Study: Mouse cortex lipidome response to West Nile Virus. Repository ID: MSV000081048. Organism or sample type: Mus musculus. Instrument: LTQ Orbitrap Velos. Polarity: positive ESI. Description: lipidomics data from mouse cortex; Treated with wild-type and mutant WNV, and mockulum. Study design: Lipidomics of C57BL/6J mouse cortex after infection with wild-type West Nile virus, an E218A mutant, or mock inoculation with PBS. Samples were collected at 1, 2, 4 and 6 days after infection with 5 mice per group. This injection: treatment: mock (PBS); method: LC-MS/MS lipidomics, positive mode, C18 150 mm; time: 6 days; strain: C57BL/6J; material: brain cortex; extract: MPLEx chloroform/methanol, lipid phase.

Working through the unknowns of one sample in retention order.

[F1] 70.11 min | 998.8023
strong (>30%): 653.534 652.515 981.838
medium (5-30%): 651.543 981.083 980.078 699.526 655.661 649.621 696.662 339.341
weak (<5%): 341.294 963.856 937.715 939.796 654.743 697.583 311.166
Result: Best ion formula, uncertain: C65H106NO6+. What was isolated is the M+2 isotope of that ion.

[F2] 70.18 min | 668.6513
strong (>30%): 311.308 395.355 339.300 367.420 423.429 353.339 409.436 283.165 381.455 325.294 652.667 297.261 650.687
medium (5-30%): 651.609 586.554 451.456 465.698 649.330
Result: Best ion formula, uncertain: C42H86NO4+. Some main peaks are unassigned, so the spectrum may be mixed.

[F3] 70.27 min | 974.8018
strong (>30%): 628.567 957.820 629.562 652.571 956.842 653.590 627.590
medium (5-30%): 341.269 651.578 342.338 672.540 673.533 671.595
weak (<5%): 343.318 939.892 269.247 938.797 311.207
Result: Best ion formula, uncertain: C63H106NO6+. What was isolated is the M+2 isotope of that ion. Confidence 0.65.

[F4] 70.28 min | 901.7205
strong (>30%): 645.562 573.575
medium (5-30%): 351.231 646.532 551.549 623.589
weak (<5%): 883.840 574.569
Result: Best ion formula, uncertain: C57H98NaO6+.
Peak formulas, by exact mass: 351.231 C24H31O2+ | 645.562 C45H73O2+

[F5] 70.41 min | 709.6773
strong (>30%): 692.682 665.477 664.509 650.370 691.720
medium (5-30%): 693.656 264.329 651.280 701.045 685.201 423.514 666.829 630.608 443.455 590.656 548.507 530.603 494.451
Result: Best ion formula, uncertain: C44H89N2O4+. This ion alone may not settle the call.

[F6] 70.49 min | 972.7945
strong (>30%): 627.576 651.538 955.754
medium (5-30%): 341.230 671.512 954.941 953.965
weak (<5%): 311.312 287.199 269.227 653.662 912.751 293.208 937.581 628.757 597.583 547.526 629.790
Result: Best ion formula, uncertain: C63H106NO6+. This scan alone may not settle the call. Confidence 0.83.
Peak formulas, by exact mass: 287.199 C19H27O2+ | 341.230 C19H33O5+ | 651.538 C46H69NO+• | 671.512 C41H69NO6+•

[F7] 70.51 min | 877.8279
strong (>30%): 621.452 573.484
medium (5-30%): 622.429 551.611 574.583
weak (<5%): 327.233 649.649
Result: Best ion formula, uncertain: C55H109N2O5+. This ion alone may not settle the call.

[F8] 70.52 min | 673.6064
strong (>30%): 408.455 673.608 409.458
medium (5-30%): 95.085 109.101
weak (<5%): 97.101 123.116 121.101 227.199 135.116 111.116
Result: Best ion formula, uncertain: C42H82NaO4+. This ion alone may not settle the call.

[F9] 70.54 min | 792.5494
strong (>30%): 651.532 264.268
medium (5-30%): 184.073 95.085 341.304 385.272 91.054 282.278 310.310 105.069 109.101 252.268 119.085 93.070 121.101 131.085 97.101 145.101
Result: Ion formula C45H79NO8P+; adduct and structure open. Confidence 1.00.
Peak formulas, by exact mass: 91.054 C7H7+ | 93.070 C7H9+ | 95.085 C7H11+ | 97.101 C7H13+ | 105.069 C8H9+ | 109.101 C8H13+ | 119.085 C9H11+ | 121.101 C9H13+ | 131.085 C10H11+ | 145.101 C11H13+ | 184.073 C5H15NO4P+ | 252.268 C17H34N+ | 264.268 C18H34N+ | 282.278 C18H36NO+ | 310.310 C20H40NO+ | 341.304 C21H41O3+

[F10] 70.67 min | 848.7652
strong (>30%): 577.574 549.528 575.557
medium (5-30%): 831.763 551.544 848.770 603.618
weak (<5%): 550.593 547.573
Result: Ion formula C53H102NO6+; adduct and structure open. This scan alone may not settle the call.

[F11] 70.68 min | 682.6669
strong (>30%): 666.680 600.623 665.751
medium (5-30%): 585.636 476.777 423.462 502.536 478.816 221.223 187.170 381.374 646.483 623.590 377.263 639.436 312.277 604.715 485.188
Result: Ion formula C43H88NO4+; adduct and structure open. This scan alone may not settle the call.

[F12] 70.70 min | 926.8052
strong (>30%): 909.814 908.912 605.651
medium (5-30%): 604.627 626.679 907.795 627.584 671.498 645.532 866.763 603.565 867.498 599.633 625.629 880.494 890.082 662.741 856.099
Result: Best ion formula, uncertain: C59H106NO6+. What was isolated is the M+2 isotope of that ion.

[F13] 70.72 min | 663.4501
strong (>30%): 495.264 439.202
medium (5-30%): 551.327 383.139
Result: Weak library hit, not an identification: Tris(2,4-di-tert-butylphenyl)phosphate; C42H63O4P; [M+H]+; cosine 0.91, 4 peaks. Candidate ion formulas, none certain: C42H64O4P+ (score 0.66, explains 100%). Top candidate: [M+H]+ of C42H63O4P. If C42H64O4P+: peaks explained: 551.327 C34H48O4P+, 495.264 C30H40O4P+, 439.202 C26H32O4P+, 383.139 C22H24O4P+.

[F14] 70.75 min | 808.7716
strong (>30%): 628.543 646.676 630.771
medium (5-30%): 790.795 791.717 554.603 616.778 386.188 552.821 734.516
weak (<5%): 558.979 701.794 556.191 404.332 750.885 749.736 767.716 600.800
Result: Best ion formula, uncertain: C51H102NO5+.

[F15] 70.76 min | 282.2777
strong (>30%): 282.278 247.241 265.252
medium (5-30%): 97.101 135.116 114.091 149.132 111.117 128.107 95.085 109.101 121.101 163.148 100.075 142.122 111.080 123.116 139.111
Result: Tentatively the lipid FA 18:1 amide (C18H35NO, [M+H]+). Confidence 0.53.
Peak formulas, by exact mass: 95.085 C7H11+ | 97.101 C7H13+ | 100.075 C5H10NO+ | 109.101 C8H13+ | 111.080 C7H11O+ | 111.117 C8H15+ | 114.091 C6H12NO+ | 121.101 C9H13+ | 123.116 C9H15+ | 128.107 C7H14NO+ | 135.116 C10H15+ | 139.111 C9H15O+ | 142.122 C8H16NO+ | 149.132 C11H17+ | 247.241 C18H31+ loss of H2O + NH3 | 265.252 C18H33O+ loss of NH3 | 282.278 C18H36NO+ (precursor)
